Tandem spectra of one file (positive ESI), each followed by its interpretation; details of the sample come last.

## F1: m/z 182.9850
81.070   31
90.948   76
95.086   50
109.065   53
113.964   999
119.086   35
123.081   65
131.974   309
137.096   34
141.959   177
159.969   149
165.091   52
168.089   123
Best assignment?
Likely inorganic or metal-containing ion. This scan alone may not settle the call. tR 14.0 min.

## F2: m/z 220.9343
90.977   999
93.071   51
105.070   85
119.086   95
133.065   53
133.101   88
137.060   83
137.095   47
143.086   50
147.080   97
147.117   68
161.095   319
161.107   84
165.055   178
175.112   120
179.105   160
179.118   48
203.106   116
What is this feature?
No confident formula. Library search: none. tR 14.0 min.

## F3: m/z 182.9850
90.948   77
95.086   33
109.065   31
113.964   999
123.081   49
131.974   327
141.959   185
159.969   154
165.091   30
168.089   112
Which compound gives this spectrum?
Probably not a sample metabolite as such: iron adduct ion, FeC5H7N2O2+. This scan alone may not settle the call. tR 13.7 min.

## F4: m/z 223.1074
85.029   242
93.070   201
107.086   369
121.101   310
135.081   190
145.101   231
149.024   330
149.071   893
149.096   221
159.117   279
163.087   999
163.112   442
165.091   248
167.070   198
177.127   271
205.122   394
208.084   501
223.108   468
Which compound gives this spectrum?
Ion C11H15N2O3+, likely [M+H]+ of C11H14N2O3; structure open. tR 14.0 min.
Annotated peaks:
223.108: precursor
208.084: C10H12N2O3+•
167.070: C9H11O3+ (loss of C2H4N2)
163.087: C9H11N2O+ (loss of C2H4O2)
149.096: C10H13O+ (loss of CH2N2O2)
149.071: C8H9N2O+ (loss of C3H6O2)
149.024: C8H5O3+ (loss of C3H10N2)
107.086: C8H11+
93.070: C7H9+
85.029: C4H5O2+

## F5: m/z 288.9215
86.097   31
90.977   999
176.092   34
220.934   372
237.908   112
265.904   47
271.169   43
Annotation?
Likely inorganic or metal-containing ion. tR 13.8 min.

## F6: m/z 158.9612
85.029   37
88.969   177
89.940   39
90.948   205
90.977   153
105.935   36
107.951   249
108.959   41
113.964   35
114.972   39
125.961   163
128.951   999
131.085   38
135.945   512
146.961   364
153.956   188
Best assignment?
Likely inorganic or metal-containing ion. tR 13.9 min.

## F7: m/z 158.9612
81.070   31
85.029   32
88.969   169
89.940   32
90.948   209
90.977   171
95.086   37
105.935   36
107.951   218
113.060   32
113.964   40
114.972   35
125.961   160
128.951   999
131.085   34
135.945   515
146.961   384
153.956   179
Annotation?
Likely inorganic or metal-containing ion. tR 14.0 min.

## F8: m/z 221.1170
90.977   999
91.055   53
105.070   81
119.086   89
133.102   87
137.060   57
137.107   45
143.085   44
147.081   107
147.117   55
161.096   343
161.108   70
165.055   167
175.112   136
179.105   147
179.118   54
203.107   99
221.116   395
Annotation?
The ion is C13H17O3+. tR 14.0 min.

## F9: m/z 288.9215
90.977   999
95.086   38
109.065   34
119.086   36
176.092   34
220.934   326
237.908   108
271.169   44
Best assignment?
Likely inorganic or metal-containing ion. This scan alone may not settle the call. tR 13.9 min.

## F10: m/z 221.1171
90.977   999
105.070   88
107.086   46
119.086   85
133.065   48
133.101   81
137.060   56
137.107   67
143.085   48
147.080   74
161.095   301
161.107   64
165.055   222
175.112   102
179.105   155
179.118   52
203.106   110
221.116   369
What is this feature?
The ion is C13H17O3+. tR 13.8 min.

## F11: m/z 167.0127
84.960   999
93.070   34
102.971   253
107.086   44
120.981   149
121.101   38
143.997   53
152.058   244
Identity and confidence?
Likely inorganic or metal-containing ion. tR 13.8 min.

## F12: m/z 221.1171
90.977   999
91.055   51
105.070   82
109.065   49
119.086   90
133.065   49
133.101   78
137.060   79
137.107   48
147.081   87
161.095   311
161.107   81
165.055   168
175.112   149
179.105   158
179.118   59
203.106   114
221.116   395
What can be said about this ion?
The ion is C13H17O3+. tR 13.9 min.

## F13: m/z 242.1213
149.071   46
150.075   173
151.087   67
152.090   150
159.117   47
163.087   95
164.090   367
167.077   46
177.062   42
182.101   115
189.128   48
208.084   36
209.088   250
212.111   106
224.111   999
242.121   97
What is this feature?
Best ion formula, uncertain: C11H17N2O4+. The selected precursor is its M+1 isotope peak. tR 14.0 min.

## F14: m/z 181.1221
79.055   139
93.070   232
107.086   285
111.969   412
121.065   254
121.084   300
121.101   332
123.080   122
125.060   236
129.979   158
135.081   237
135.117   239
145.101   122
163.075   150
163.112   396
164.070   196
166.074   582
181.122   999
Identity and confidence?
Losses from the precursor: H2O to 163.112, CH2O2 to 135.117, C4H8 to 125.060. Small ions: 163.112 C11H15O+, 135.117 C10H15+, 125.060 C7H9O2+, 121.065 C8H9O+, 107.086 C8H11+, 93.070 C7H9+. No confident formula. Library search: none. tR 13.8 min.

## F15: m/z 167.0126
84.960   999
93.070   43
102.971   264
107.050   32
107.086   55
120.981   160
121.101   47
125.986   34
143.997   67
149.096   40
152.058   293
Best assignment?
Likely inorganic or metal-containing ion. tR 14.0 min.

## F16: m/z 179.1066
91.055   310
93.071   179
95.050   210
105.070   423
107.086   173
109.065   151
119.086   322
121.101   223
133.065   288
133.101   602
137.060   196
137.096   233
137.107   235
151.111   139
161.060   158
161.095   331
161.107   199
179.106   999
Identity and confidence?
Ion C11H15O2+, likely [M+H]+ of C11H14O2; structure open. tR 13.9 min.
Annotated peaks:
179.106: precursor
161.095: C11H13O+ (loss of H2O)
151.111: C10H15O+ (loss of CO)
137.096: C9H13O+ (loss of C2H2O)
137.060: C8H9O2+ (loss of C3H6)
133.065: C9H9O+ (loss of C2H6O)
119.086: C9H11+ (loss of C2H4O2)
109.065: C7H9O+ (loss of C4H6O)
107.086: C8H11+ (loss of C3H4O2)
105.070: C8H9+ (loss of C3H6O2)
95.050: C6H7O+ (loss of C5H8O)
93.071: C7H9+ (loss of C4H6O2)
91.055: C7H7+ (loss of C4H8O2)
Chance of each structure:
Loliolide, CC1(C)CC(O)CC2(C)OC(=O)C=C12 as [M+H-H2O]+, p=19%
4a,7-dimethyl-6,8a-dihydro-5H-chromen-2-one, CC1=CC2OC(=O)C=CC2(C)CC1 as [M+H]+, p=4%
something else, p=77%

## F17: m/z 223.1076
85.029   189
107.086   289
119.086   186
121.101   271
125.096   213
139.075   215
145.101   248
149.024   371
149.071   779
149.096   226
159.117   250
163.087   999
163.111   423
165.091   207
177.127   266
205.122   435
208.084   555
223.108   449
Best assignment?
Ion C11H15N2O3+, likely [M+H]+ of C11H14N2O3; structure open. tR 13.8 min.
Annotated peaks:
223.108: precursor
208.084: C10H12N2O3+•
163.087: C9H11N2O+ (loss of C2H4O2)
149.096: C10H13O+ (loss of CH2N2O2)
149.071: C8H9N2O+ (loss of C3H6O2)
149.024: C8H5O3+ (loss of C3H10N2)
139.075: C8H11O2+ (loss of C3H4N2O)
125.096: C8H13O+ (loss of C3H2N2O2)
119.086: C9H11+
107.086: C8H11+
85.029: C4H5O2+

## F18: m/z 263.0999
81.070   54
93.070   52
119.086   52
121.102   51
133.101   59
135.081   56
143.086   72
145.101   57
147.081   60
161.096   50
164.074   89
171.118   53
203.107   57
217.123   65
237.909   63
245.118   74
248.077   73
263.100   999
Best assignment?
The ion is C11H16N2NaO4+. Another ion of the same compound would help confirm this. tR 13.7 min.

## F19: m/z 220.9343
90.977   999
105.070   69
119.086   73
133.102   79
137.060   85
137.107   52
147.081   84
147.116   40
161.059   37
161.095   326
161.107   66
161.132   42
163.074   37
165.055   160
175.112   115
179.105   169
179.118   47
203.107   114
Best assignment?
No confident formula. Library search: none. tR 13.8 min.

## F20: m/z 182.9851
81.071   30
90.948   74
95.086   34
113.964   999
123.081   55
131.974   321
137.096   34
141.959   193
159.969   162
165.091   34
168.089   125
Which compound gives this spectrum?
Probably not a sample metabolite as such: iron adduct ion, FeC5H7N2O2+. This scan alone may not settle the call. tR 13.8 min.

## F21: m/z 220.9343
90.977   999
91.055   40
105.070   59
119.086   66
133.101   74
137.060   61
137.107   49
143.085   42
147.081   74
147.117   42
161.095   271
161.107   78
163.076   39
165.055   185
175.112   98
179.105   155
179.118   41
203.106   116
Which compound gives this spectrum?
No confident formula. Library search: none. tR 13.7 min.

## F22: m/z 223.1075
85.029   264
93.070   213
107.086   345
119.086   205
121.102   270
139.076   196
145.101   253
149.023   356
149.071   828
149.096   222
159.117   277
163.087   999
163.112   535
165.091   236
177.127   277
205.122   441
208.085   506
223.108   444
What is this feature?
Ion C11H15N2O3+, likely [M+H]+ of C11H14N2O3; structure open. tR 14.0 min.
Annotated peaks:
223.108: precursor
208.085: C10H12N2O3+•
163.087: C9H11N2O+ (loss of C2H4O2)
149.096: C10H13O+ (loss of CH2N2O2)
149.071: C8H9N2O+ (loss of C3H6O2)
149.023: C8H5O3+ (loss of C3H10N2)
139.076: C8H11O2+ (loss of C3H4N2O)
119.086: C9H11+
107.086: C8H11+
93.070: C7H9+
85.029: C4H5O2+

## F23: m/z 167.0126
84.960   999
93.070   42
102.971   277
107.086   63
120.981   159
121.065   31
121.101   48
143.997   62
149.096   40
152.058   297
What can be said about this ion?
Likely inorganic or metal-containing ion. tR 14.1 min.

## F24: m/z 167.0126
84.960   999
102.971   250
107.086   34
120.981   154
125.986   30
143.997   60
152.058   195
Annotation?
Likely inorganic or metal-containing ion. tR 13.7 min.

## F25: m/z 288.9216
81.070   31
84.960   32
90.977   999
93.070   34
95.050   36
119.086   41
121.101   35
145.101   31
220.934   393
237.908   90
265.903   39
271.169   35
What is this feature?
Likely inorganic or metal-containing ion. tR 14.0 min.

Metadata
Source given for the study: environmental samples
Mass spectrometer: Q Exactive
Study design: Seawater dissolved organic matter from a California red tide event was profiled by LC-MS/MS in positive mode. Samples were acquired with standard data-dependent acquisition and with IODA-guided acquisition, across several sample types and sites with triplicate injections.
Material: seawater dissolved organic matter
Method: IODA acquisition, positive mode
Dataset: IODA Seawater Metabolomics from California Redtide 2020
